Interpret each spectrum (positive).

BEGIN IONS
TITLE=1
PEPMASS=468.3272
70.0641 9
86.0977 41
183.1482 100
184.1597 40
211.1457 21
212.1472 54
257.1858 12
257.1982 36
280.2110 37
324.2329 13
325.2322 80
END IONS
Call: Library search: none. No formula scored well. Fragments with one fitting formula: 86.0977 C5H12N+, 70.0641 C4H8N+. Commonly read as 86.0977 (leucine or isoleucine immonium), though other structures fit. Eluted at 17.1 min.

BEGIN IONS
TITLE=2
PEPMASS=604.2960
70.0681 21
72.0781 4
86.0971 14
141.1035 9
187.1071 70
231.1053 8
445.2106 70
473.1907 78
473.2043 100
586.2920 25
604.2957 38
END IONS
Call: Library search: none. No formula scored well. Fragments with one fitting formula: 141.1035 C7H13N2O+, 86.0971 C5H12N+. Eluted at 17.1 min.

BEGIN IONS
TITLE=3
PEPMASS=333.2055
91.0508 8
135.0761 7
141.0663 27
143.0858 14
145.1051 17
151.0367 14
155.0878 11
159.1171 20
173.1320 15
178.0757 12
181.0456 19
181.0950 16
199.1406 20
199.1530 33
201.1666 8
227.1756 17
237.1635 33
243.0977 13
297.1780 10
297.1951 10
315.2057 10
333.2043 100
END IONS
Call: Ion C20H29O4+, likely [M+H]+ of C20H28O4; structure open. Some main peaks are unassigned, so the spectrum may be mixed. Eluted at 17.2 min.

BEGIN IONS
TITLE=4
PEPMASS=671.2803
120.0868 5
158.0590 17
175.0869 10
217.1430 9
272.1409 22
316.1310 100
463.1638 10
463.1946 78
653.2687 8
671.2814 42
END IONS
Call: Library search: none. No formula scored well. Eluted at 17.2 min.

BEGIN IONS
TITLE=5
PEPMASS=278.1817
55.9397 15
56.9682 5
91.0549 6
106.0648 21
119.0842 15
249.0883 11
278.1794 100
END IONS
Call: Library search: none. No formula scored well. Eluted at 17.2 min.

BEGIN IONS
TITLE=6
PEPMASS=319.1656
86.0988 10
91.0547 36 C7H7+
98.0970 18 C6H12N+
103.0526 16
105.0686 13
115.0520 8
117.0570 13 C8H7N+•
120.0811 37 C8H10N+ (loss of C9H13NO4)
130.0647 22 C9H8N+ (loss of C8H15NO4)
132.0808 60 C9H10N+ (loss of C8H13NO4)
143.0452 9 C5H7N2O3+ (loss of C12H16O)
144.1008 100
161.1046 9
178.0842 28
188.1408 15
189.1012 81 C11H13N2O+ (loss of C6H10O3)
217.0948 34
245.1610 9
246.1577 10
273.1622 42 C16H21N2O2+ (loss of CH2O2)
291.1637 10
301.1437 9
END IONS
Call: Ion C17H23N2O4+, likely [M+H]+ of C17H22N2O4; structure open. Likely class: Carboxylic acids and derivatives. (p = 0.98). Eluted at 17.3 min.

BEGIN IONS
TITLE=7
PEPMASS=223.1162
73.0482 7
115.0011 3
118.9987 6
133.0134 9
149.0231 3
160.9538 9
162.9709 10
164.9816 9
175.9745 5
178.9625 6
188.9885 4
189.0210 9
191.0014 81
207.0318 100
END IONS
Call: Reads as siloxane background ion. (p = 0.95). Eluted at 17.3 min.

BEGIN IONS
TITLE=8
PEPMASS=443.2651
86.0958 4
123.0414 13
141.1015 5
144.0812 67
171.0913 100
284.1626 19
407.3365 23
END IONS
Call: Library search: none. Ranked ion formulas (unconfirmed): C24H35N4O4+ (score 0.09, explains 86%). Fragments with one fitting formula: 144.0812 C10H10N+. Eluted at 17.4 min.

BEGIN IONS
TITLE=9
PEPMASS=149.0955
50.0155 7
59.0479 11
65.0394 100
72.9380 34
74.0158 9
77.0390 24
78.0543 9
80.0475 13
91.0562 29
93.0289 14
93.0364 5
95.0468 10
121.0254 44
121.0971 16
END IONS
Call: Tentative composition C10H13O+. This spectrum alone may not be enough to confirm it. Eluted at 17.4 min.

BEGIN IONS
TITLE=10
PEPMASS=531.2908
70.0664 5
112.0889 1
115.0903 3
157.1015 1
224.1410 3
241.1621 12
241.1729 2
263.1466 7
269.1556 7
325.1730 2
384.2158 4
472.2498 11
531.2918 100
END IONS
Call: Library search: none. No formula scored well. Fragments with one fitting formula: 157.1015 C12H13+, 70.0664 C4H8N+. Commonly read as 70.0664 (proline immonium), though other structures fit. Eluted at 17.4 min.

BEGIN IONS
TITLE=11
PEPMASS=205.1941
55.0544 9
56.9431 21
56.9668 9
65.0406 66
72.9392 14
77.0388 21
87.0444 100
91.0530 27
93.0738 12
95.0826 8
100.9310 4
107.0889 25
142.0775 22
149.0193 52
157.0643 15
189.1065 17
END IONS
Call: Tentative composition C15H25+. This spectrum alone may not be enough to confirm it. Some main peaks are unassigned, so the spectrum may be mixed. Eluted at 17.4 min.

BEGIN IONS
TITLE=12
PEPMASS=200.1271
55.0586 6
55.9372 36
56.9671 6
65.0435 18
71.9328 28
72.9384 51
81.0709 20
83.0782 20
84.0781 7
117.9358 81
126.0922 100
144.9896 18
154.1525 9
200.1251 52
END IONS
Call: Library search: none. No formula scored well. Fragments with one fitting formula: 126.0922 C7H12NO+. Eluted at 17.4 min.

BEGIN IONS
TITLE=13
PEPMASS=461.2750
70.0680 19
86.1030 3
120.0805 18 C8H10N+
143.1199 15
160.1303 25
171.1042 7 C12H13N+•
217.1371 71
217.1534 18 C10H21N2O3+
245.1340 22 C19H17+
268.0846 7
302.1423 5
302.1619 12 C17H22N2O3+•
364.2227 32 C19H30N3O4+ (loss of C5H7NO)
374.1883 12
374.2104 24
443.2651 12 C24H35N4O4+ (loss of H2O)
461.2726 100 C24H37N4O5+ (precursor)
END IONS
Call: Tentative composition C24H37N4O5+. (p = 0.59). Eluted at 17.4 min.
Structure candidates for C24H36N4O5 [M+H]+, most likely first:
  CC(C)C(NC(=O)OC(C)(C)C)C(=O)N1CCCC1C(=O)NC(Cc1ccccc1)C(N)=O: 37%
  none of these: 63%

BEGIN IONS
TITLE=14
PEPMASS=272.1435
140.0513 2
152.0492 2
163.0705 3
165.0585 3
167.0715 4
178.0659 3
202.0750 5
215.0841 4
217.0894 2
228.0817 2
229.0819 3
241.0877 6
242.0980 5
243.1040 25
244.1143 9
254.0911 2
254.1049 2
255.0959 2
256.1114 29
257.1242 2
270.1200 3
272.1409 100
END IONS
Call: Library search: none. Ranked ion formulas (unconfirmed): C20H18N+ (score 0.85, explains 49%). If right, neutral C20H17N, [M+H]+. If C20H18N+: main product ions: 256.1114 C19H14N+, 242.0980 C18H12N+, 228.0817 C17H10N+, 178.0659 C13H8N+, 152.0492 C11H6N+. Neutral losses: C2H4 to 244.1143. Eluted at 17.5 min.

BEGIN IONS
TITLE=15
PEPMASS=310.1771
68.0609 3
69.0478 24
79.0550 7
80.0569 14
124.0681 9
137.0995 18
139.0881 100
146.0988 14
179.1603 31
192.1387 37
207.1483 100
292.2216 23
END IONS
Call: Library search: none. Ranked ion formulas (unconfirmed): C13H29NO5P+ (score 0.28, explains 48%). Fragments with one fitting formula: 79.0550 C6H7+. Eluted at 17.5 min.

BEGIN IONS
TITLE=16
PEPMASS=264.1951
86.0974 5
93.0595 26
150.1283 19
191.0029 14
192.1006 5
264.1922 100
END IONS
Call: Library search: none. No formula scored well. Fragments with one fitting formula: 150.1283 C10H16N+, 86.0974 C5H12N+. Commonly read as 86.0974 (leucine or isoleucine immonium), though other structures fit. Eluted at 17.5 min.

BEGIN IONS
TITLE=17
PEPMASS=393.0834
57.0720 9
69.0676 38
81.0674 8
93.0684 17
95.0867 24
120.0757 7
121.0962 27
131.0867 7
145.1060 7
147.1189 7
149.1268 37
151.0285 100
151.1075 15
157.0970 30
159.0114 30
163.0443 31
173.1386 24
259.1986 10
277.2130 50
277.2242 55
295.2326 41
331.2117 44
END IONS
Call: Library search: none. No formula scored well. Fragments with one fitting formula: 151.1075 C5H15N2O3+, 131.0867 C10H11+, 121.0962 C4H13N2O2+, 95.0867 C7H11+. Eluted at 17.6 min.

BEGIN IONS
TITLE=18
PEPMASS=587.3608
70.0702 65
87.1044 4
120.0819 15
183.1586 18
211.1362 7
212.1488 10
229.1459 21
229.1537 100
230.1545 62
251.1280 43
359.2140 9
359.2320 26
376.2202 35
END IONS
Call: Ion C31H48N5O6+, likely [M+H]+ of C31H47N5O6; structure open. Likely class: Polypeptides. The selected precursor is its M+1 isotope peak. (p = 0.86). Eluted at 17.8 min.

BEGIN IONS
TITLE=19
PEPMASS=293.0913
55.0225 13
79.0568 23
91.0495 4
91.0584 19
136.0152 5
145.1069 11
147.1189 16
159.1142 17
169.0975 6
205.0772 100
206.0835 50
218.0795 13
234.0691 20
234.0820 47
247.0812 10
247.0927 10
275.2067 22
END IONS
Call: Tentative composition C17H13N2O3+. Eluted at 17.8 min.

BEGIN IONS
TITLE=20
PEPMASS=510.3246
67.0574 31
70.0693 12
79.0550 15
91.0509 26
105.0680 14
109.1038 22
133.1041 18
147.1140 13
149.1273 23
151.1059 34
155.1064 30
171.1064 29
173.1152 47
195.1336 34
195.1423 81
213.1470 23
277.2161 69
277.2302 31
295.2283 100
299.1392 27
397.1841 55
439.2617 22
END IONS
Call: Tentative composition C24H48NO10+. Some main peaks are unassigned, so the spectrum may be mixed. Eluted at 17.9 min.

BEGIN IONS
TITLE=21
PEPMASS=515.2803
353.2180 5 C16H33O8+ (loss of C8H11NaO2)
353.2439 6
417.2112 1
497.2782 4
515.2795 100 C24H44NaO10+ (precursor)
END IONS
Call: Tentative composition C24H44NaO10+. Another ion of the same compound would help confirm this. (p = 0.84). Eluted at 17.9 min.

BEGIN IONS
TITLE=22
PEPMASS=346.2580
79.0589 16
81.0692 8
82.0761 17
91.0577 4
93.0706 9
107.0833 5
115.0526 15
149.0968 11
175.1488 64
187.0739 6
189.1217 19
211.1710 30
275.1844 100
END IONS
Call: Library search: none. Ranked ion formulas (unconfirmed): C18H36NO5+ (score 0.72, explains 59%). If C18H36NO5+: fragment formulas: 275.1844 C14H27O5+, 211.1710 C13H23O2+, 175.1488 C13H19+, 149.0968 C10H13O+, 93.0706 C7H9+, 81.0692 C6H9+. Eluted at 17.9 min.

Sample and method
Source given for the study: vinegar
Acquired on: Agilent 5977B,  TripleTOF5600
Material: commercial vinegar
Title: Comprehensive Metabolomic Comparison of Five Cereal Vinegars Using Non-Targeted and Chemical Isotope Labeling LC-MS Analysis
